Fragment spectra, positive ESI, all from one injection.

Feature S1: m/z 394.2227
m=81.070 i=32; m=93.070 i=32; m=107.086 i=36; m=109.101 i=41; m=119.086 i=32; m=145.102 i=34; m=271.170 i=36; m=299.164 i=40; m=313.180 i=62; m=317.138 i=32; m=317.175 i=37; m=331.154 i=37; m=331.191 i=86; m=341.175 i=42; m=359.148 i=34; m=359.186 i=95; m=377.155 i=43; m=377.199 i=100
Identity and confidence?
Ion C21H32NO6+, likely [M+NH4]+ of C21H28O6; structure open. Estimated probability 0.95. RT 8.0 min.
Annotated peaks: 81.070 = C6H9+ | 93.070 = C7H9+ | 107.086 = C8H11+ | 109.101 = C8H13+ | 119.086 = C9H11+ | 145.102 = C11H13+ | 271.170 = C18H23O2+ (loss of C3H9NO4) | 299.164 = C19H23O3+ (loss of C2H9NO3) | 313.180 = C20H25O3+ (loss of CH7NO3) | 317.138 = C18H21O5+ (loss of C3H11NO) | 317.175 = C19H25O4+ (loss of C2H7NO2) | 331.154 = C19H23O5+ (loss of C2H9NO) | 331.191 = C20H27O4+ (loss of CH5NO2) | 341.175 = C21H25O4+ (loss of 2 H2O + NH3) | 359.186 = C21H27O5+ (loss of H2O + NH3)

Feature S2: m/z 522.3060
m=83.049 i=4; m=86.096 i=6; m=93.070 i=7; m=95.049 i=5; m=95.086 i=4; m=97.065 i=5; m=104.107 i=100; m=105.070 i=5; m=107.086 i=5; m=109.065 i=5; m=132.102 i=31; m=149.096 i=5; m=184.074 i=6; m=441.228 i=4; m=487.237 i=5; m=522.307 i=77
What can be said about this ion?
Tentative formulas, best first: C28H44NO8+ (score 0.77, explains 96%). Under C28H44NO8+: assigned ions: 441.228 C26H33O6+, 149.096 C10H13O+, 109.065 C7H9O+, 107.086 C8H11+, 105.070 C8H9+, 97.065 C6H9O+, 95.086 C7H11+, 95.049 C6H7O+, 93.070 C7H9+, 83.049 C5H7O+. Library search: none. RT 7.9 min.

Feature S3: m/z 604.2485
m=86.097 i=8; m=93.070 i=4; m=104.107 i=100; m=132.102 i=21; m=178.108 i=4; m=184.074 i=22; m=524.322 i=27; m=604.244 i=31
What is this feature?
Low-mass fragments fit 132.102 C6H14NO2+, 104.107 C5H14NO+, 86.097 C5H12N+. Commonly read as 104.107 (choline), though other structures fit. Formula: undetermined. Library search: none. RT 7.8 min.

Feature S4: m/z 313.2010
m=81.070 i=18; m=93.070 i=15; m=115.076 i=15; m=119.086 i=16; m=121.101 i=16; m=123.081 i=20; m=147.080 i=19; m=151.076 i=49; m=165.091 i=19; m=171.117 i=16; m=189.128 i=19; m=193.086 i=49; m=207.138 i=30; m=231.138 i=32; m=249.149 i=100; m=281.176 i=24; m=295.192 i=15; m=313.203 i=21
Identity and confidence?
Ion C17H29O5+, likely [M+H]+ of C17H28O5; structure open. Estimated probability 0.81. RT 7.5 min.
Structure candidates for C17H28O5 [M+H]+, most likely first: Arteether, CCOC1OC2OC3(C)CCC4C(C)CCC(C1C)C24OO3: 11% | methyl 9-(2-methoxy-3,4-dimethyl-5-oxofuran-2-yl)nonanoate, COC(=O)CCCCCCCCC1(OC)OC(=O)C(C)=C1C: 10% | something else: 79%
Annotated peaks: 81.070 = C6H9+ | 93.070 = C7H9+ | 115.076 = C6H11O2+ (loss of C11H18O3) | 119.086 = C9H11+ (loss of C8H18O5) | 121.101 = C9H13+ (loss of C8H16O5) | 123.081 = C8H11O+ (loss of C9H18O4) | 147.080 = C10H11O+ (loss of C7H18O4) | 151.076 = C9H11O2+ (loss of C8H18O3) | 165.091 = C10H13O2+ (loss of C7H16O3) | 171.117 = C13H15+ (loss of C4H14O5) | 207.138 = C13H19O2+ (loss of C4H10O3) | 231.138 = C15H19O2+ (loss of C2H10O3) | 249.149 = C15H21O3+ (loss of C2H8O2) | 313.203 = precursor

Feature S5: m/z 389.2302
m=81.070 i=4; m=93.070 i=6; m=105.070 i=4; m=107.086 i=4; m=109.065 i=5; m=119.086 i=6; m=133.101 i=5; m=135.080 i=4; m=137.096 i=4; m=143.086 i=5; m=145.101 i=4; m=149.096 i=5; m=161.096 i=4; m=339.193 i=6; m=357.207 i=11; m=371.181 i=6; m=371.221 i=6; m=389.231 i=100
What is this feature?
Ion C21H34NaO5+, likely [M+Na]+ of C21H34O5; structure open. Another ion of the same compound would help confirm this. Estimated probability 0.92. RT 8.0 min.
Annotated peaks: 81.070 = C6H9+ | 93.070 = C7H9+ | 105.070 = C8H9+ | 107.086 = C8H11+ | 109.065 = C7H9O+ | 119.086 = C9H11+ | 133.101 = C10H13+ | 135.080 = C9H11O+ | 137.096 = C9H13O+ | 143.086 = C11H11+ | 145.101 = C11H13+ | 149.096 = C10H13O+ | 161.096 = C11H13O+ | 389.231 = precursor

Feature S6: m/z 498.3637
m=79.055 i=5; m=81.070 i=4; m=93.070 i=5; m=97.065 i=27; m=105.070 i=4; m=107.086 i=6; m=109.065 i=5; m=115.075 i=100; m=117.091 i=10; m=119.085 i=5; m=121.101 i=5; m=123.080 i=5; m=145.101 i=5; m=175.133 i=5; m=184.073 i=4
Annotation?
Ion C24H52NO9+, likely [M+NH4]+ of C24H48O9; structure open. Estimated probability 0.89. RT 8.0 min.
Annotated peaks: 79.055 = C6H7+ | 81.070 = C6H9+ | 93.070 = C7H9+ | 97.065 = C6H9O+ | 105.070 = C8H9+ | 107.086 = C8H11+ | 109.065 = C7H9O+ | 115.075 = C6H11O2+ | 117.091 = C6H13O2+ | 119.085 = C9H11+ | 121.101 = C9H13+ | 123.080 = C8H11O+ | 145.101 = C11H13+ | 175.133 = C9H19O3+

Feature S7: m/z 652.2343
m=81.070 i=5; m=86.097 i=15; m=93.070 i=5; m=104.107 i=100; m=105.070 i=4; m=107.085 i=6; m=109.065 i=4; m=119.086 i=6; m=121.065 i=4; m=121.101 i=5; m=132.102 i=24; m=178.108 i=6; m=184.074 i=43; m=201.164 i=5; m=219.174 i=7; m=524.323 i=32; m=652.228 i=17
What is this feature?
Low-mass fragments fit 132.102 C6H14NO2+, 121.101 C9H13+, 119.086 C9H11+, 107.085 C8H11+, 104.107 C5H14NO+, 86.097 C5H12N+, 81.070 C6H9+. Commonly read as 104.107 (choline), though other structures fit. Formula: undetermined. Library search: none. RT 8.1 min.

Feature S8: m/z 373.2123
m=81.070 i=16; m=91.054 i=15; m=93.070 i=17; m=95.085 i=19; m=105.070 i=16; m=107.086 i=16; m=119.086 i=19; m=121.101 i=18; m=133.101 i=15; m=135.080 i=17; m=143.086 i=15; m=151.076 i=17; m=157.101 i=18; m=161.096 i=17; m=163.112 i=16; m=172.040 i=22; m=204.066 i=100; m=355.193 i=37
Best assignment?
Low-mass fragments fit 163.112 C11H15O+, 157.101 C12H13+, 151.076 C9H11O2+, 143.086 C11H11+, 135.080 C9H11O+, 133.101 C10H13+, 121.101 C9H13+, 119.086 C9H11+, 107.086 C8H11+, 105.070 C8H9+, 95.085 C7H11+, 93.070 C7H9+, 91.054 C7H7+, 81.070 C6H9+. Formula: undetermined. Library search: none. RT 8.0 min.

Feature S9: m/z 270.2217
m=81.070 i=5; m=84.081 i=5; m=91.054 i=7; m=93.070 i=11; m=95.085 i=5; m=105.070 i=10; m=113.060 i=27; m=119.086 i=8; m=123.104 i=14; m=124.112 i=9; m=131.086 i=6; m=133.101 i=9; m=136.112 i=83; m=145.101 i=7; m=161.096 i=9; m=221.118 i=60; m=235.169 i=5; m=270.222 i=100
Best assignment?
Ion C19H28N+, likely [M+H]+ of C19H27N; structure open. Estimated probability 0.75. RT 7.9 min.
Annotated peaks: 81.070 = C6H9+ (loss of C13H19N) | 84.081 = C5H10N+ (loss of C14H18) | 91.054 = C7H7+ (loss of C12H21N) | 93.070 = C7H9+ (loss of C12H19N) | 95.085 = C7H11+ (loss of C12H17N) | 105.070 = C8H9+ (loss of C11H19N) | 119.086 = C9H11+ (loss of C10H17N) | 124.112 = C8H14N+ (loss of C11H14) | 131.086 = C10H11+ (loss of C9H17N) | 133.101 = C10H13+ (loss of C9H15N) | 136.112 = C9H14N+ (loss of C10H14) | 145.101 = C11H13+ (loss of C8H15N) | 270.222 = precursor

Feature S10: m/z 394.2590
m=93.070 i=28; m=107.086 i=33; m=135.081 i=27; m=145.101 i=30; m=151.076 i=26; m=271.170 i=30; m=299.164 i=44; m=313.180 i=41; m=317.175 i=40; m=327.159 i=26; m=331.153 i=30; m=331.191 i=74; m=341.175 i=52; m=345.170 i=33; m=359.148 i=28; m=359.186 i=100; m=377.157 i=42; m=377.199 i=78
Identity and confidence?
Ion C22H36NO5+, likely [M+NH4]+ of C22H32O5; structure open. Estimated probability 0.87. RT 8.2 min.
Annotated peaks: 93.070 = C7H9+ | 107.086 = C8H11+ | 135.081 = C9H11O+ | 145.101 = C11H13+ | 151.076 = C9H11O2+ | 299.164 = C19H23O3+ (loss of C3H13NO2) | 313.180 = C20H25O3+ (loss of C2H11NO2) | 317.175 = C19H25O4+ (loss of C3H11NO) | 331.191 = C20H27O4+ (loss of C2H9NO)

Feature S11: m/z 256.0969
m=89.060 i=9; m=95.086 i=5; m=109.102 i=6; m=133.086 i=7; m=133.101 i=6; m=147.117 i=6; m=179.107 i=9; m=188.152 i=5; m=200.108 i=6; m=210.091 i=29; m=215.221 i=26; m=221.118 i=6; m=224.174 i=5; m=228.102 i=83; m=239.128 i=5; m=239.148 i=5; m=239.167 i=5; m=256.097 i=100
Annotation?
Ion C15H14NO3+, likely [M+H]+ of C15H13NO3; structure open. Estimated probability 0.81. RT 8.2 min.
Annotated peaks: 200.108 = C13H14NO+ (loss of C2O2) | 210.091 = C14H12NO+ (loss of CH2O2) | 228.102 = C14H14NO2+ (loss of CO) | 256.097 = precursor

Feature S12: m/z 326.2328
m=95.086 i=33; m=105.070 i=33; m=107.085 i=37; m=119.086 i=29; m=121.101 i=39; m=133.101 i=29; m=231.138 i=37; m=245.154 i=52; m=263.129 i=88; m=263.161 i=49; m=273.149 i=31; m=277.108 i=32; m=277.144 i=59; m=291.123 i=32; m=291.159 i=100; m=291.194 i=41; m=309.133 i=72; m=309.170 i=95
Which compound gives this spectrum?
Ion C18H32NO4+, likely [M+NH4]+ of C18H28O4; structure open. Estimated probability 0.81. RT 7.7 min.
Annotated peaks: 95.086 = C7H11+ | 105.070 = C8H9+ | 107.085 = C8H11+ | 119.086 = C9H11+ | 121.101 = C9H13+ | 133.101 = C10H13+ (loss of C8H19NO4) | 231.138 = C15H19O2+ (loss of C3H13NO2) | 245.154 = C16H21O2+ (loss of C2H11NO2)

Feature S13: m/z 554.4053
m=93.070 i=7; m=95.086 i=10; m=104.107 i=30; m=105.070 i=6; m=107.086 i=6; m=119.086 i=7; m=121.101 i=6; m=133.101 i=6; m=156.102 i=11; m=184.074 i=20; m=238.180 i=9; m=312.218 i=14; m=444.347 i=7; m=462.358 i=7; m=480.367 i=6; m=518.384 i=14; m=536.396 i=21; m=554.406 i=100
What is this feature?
Mass differences fit H2O to 536.396, 2 H2O to 518.384. Low-mass fragments fit 156.102 C8H14NO2+, 133.101 C10H13+, 121.101 C9H13+, 119.086 C9H11+, 107.086 C8H11+, 105.070 C8H9+, 104.107 C5H14NO+, 95.086 C7H11+, 93.070 C7H9+. Commonly read as 104.107 (choline), though other structures fit. Formula: undetermined. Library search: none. RT 7.9 min.

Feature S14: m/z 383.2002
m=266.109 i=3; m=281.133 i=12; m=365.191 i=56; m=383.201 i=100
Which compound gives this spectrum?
Best ion formula, uncertain: C27H27O2+. Estimated probability 0.59. RT 8.2 min.
Annotated peaks: 281.133 = C22H17+ (loss of C5H10O2) | 365.191 = C27H25O+ (loss of H2O) | 383.201 = precursor

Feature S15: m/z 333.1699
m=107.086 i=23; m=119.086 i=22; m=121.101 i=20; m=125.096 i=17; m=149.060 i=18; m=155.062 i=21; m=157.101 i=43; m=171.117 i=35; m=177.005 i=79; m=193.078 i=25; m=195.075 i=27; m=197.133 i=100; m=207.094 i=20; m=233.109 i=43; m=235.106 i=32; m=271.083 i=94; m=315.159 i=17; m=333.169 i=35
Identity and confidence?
Best ion formula, uncertain: C19H25O5+. Estimated probability 0.82. RT 8.0 min.
Annotated peaks: 107.086 = C8H11+ | 119.086 = C9H11+ | 121.101 = C9H13+ | 125.096 = C8H13O+ | 149.060 = C9H9O2+ (loss of C10H16O3) | 157.101 = C12H13+ (loss of C7H12O5) | 171.117 = C13H15+ (loss of C6H10O5) | 197.133 = C15H17+ (loss of C4H8O5) | 315.159 = C19H23O4+ (loss of H2O) | 333.169 = precursor

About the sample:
Source given for the study: Ocean Environmental Samples
MS platform: Q Exactive
Method: Q Exactive
Project: 220420 EcoHABMBARI0421 EnvMetabOrbi
